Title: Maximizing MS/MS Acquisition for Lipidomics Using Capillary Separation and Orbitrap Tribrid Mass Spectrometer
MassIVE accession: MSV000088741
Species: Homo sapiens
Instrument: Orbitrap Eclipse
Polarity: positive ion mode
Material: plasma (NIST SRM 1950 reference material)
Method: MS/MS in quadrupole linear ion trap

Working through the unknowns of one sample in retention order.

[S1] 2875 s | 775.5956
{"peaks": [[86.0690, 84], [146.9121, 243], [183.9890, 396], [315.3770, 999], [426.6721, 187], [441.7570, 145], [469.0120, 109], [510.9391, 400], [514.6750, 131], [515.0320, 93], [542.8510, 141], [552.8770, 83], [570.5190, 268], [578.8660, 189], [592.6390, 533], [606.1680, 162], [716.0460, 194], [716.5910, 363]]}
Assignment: Main product ions: 716.5910 C41H83NO6P+, 592.6390 C40H82NO+. Best ion formula, uncertain: C42H84N2O8P+. Some main peaks are unassigned, so the spectrum may be mixed.

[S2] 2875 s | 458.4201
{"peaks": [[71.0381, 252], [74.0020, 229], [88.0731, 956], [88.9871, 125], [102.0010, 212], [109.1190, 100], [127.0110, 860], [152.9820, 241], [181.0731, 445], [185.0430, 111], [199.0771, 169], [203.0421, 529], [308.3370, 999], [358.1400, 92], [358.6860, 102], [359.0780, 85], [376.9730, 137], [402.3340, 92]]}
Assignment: Best ion formula, uncertain: C27H56NO4+. Some main peaks are unassigned, so the spectrum may be mixed.

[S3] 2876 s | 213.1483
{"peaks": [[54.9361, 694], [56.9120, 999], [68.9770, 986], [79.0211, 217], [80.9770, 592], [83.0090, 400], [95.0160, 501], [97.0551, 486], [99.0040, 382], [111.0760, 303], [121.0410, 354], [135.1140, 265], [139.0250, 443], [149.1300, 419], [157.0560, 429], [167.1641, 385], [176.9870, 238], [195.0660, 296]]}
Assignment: Best ion formula, uncertain: C12H21O3+. The call may need more than this one scan. Some main peaks are unassigned, so the spectrum may be mixed.

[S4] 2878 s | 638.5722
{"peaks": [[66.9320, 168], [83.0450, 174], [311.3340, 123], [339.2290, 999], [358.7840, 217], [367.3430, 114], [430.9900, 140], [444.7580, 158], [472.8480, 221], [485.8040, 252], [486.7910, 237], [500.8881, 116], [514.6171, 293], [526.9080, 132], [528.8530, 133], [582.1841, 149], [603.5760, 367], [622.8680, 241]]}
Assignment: Best ion formula, uncertain: C39H76NO5+. Some main peaks are unassigned, so the spectrum may be mixed.

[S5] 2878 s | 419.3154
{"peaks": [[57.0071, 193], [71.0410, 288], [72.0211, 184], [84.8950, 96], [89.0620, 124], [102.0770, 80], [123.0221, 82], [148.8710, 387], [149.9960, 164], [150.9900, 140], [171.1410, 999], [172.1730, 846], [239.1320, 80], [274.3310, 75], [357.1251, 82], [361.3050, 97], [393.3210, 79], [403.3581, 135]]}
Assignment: Best ion formula, uncertain: C26H43O4+. Some main peaks are unassigned, so the spectrum may be mixed.

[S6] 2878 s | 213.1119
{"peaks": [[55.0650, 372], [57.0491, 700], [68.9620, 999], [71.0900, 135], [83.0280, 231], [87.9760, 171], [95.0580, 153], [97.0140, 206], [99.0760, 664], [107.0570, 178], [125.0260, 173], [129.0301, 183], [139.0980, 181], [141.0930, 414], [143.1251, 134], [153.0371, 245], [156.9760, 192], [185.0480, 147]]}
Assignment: Unknown.

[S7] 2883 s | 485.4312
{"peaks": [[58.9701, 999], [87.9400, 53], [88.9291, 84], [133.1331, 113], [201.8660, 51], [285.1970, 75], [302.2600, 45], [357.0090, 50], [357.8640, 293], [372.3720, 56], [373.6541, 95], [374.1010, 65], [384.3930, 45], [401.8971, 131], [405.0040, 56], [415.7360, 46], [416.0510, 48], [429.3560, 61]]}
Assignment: Best ion formula, uncertain: C28H57N2O4+. This ion alone may not settle the call. Some main peaks are unassigned, so the spectrum may be mixed.

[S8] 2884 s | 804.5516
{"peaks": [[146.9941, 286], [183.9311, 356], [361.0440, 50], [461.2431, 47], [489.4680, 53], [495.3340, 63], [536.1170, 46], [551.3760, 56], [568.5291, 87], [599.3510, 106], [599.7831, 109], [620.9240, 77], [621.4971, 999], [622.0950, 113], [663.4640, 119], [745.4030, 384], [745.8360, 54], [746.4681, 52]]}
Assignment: Best ion formula, uncertain: C44H80NNaO8P+.

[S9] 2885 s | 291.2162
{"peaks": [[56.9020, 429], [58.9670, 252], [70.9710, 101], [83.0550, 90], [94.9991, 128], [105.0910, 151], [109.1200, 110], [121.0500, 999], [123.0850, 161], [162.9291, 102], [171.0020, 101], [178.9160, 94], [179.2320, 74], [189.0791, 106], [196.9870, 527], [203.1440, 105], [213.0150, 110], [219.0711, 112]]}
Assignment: No annotation.

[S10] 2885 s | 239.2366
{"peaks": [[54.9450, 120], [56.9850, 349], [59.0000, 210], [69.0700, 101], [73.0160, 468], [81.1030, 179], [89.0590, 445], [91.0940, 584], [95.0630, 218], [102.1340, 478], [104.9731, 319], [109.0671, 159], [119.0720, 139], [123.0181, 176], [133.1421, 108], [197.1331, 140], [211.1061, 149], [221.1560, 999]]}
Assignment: No annotation.

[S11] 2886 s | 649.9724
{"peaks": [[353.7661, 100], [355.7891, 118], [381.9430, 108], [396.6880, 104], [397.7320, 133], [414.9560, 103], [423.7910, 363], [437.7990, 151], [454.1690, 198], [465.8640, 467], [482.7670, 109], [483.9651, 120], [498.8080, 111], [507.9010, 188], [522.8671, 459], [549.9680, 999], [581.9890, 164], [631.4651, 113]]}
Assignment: Reads as inorganic or metal-containing ion.

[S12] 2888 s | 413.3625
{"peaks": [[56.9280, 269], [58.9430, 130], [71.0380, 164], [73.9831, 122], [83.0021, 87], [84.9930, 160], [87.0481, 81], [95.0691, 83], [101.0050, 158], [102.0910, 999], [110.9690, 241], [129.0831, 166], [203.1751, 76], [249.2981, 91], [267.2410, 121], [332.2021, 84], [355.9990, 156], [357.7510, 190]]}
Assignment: No annotation.

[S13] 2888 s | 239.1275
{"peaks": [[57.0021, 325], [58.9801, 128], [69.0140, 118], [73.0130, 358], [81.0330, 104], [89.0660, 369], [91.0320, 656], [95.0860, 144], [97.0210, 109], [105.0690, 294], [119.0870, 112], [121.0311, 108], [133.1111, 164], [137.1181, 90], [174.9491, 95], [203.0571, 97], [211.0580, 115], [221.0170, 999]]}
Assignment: No confident match or formula.

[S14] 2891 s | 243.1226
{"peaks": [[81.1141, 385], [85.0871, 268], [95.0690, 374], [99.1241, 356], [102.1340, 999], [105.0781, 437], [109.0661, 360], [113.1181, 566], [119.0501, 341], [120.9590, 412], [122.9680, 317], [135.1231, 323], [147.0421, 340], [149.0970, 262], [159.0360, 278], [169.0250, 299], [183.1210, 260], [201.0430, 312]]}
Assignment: Best ion formula, uncertain: C12H19O5+. This ion alone may not settle the call. Some main peaks are unassigned, so the spectrum may be mixed.

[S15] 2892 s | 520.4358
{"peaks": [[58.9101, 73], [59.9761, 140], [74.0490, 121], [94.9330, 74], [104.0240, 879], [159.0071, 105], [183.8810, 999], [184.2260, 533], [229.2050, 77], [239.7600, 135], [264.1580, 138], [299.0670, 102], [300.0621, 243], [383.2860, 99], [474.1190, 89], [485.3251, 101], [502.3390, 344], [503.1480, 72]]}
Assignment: Best ion formula, uncertain: C32H58NO4+. This scan alone may not settle the call. Some main peaks are unassigned, so the spectrum may be mixed.
